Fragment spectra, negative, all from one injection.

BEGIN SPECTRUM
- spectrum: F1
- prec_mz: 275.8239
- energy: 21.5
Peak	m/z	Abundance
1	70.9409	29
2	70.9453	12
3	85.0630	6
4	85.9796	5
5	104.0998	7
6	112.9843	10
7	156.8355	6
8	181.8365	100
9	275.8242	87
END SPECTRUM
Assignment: Likely inorganic or metal-containing ion. A better scan would help confirm this. Observed at 32.7 min.

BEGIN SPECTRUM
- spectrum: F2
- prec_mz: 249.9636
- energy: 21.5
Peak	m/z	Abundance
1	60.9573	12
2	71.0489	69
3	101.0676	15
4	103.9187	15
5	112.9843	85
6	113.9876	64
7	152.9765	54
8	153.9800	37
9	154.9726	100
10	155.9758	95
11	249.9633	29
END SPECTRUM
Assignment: Likely inorganic or metal-containing ion. Observed at 32.7 min.

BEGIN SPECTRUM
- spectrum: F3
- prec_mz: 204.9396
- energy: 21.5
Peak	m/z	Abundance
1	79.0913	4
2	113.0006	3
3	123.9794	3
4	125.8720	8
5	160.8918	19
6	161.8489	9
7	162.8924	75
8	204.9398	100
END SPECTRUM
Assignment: Likely inorganic or metal-containing ion. Observed at 32.8 min.

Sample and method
Organism: Solanum lycopersicum
Instrument: Thermo Q Exactive Plus Orbitrap
Run details: material: roots; method: C30 reversed phase, negative mode; extract: isopropanol/chloroform/methanol lipid extraction; treatment: control (no waterlogging); strain: Moneymaker; chromatography: Reversed phase; Thermo Accucore C30 (150 x 2.1mm,2.6um)
Data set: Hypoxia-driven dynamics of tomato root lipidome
